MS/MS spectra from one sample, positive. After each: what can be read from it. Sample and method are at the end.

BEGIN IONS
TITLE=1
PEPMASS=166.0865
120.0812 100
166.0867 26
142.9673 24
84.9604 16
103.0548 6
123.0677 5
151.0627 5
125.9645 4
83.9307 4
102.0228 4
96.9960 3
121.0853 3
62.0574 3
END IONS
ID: Composition C9H12NO2+; not identified further. A better scan would help confirm this. Estimated probability 0.98. RT = 6.6 min.
Assigned peaks: 166.0867: precursor; 120.0812: C8H10N+ loss of CH2O2; 103.0548: C8H7+ loss of CH5NO2
Structure candidates for C9H8O2 [M+NH4]+, most likely first: Cinnamic acid, O=C(O)C=Cc1ccccc1: 0.20; not listed: 0.80

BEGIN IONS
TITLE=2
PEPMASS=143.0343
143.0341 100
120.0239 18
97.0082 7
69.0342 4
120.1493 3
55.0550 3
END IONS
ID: Losses from the precursor: C2H2O3 to 69.0342. RT = 9.5 min

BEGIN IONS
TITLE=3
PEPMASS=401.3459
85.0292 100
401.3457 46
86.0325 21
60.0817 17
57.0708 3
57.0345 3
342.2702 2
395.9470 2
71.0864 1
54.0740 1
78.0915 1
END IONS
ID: Composition C23H46NO4+; not identified further. The selected precursor is its M+1 isotope peak. Estimated probability 0.98. RT = 9.9 min

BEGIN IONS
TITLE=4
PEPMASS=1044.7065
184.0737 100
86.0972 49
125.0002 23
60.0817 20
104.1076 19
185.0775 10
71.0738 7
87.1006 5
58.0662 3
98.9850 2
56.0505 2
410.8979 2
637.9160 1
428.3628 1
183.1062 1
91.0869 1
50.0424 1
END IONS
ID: No confident match or formula. RT = 11.0 min

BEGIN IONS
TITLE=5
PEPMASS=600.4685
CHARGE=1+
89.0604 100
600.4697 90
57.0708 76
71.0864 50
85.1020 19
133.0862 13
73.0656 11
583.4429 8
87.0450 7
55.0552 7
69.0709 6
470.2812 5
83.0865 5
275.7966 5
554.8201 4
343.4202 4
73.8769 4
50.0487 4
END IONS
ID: Likely Polidocanol, CCCCCCCCCCCCOCCOCCOCCOCCOCCOCCOCCOCCOCCO or a close isomer (C30H62O10, [M+NH4]+). Estimated probability 0.88. RT = 12.8 min.
Assigned peaks: 600.4697: precursor; 583.4429: C30H63O10+ loss of NH3; 133.0862: C6H13O3+; 89.0604: C4H9O2+; 87.0450: C4H7O2+; 85.1020: C6H13+; 83.0865: C6H11+; 73.0656: C4H9O+; 71.0864: C5H11+; 69.0709: C5H9+; 57.0708: C4H9+; 55.0552: C4H7+
Structure candidates for C30H62O10 [M+NH4]+, most likely first: Polidocanol, CCCCCCCCCCCCOCCOCCOCCOCCOCCOCCOCCOCCOCCO: 0.88; not listed: 0.12

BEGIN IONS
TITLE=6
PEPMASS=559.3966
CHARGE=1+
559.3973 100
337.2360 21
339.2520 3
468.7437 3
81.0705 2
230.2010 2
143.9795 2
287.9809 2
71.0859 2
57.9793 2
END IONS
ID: Unassigned. RT = 13.9 min

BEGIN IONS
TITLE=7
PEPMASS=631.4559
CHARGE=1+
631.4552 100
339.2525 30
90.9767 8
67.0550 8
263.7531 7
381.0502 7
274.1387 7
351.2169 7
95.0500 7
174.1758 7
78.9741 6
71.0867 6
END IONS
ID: No annotation. RT = 14.6 min

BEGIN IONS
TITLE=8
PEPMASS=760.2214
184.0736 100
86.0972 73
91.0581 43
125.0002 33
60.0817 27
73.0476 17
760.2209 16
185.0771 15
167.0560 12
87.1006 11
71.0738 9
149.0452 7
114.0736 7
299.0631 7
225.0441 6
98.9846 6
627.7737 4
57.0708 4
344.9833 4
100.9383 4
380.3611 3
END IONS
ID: Not annotated. RT = 15.3 min

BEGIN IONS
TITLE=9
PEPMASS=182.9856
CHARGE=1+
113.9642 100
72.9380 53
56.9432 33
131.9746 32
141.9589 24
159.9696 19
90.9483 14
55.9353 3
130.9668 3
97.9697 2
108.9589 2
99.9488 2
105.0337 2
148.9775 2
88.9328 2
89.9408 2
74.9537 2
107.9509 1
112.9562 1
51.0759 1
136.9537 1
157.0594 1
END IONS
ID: Reads as inorganic or metal-containing ion. Estimated probability 0.80. RT = 18.0 min

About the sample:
MS platform: Q Exactive
Preparation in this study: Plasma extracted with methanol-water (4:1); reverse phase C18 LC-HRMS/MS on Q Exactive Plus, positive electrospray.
Run type: pooled QC
Method: C18 positive, Q Exactive Plus
Study: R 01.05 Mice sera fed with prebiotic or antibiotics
Keywords: C57Bl/6, Mice, plasma
MassIVE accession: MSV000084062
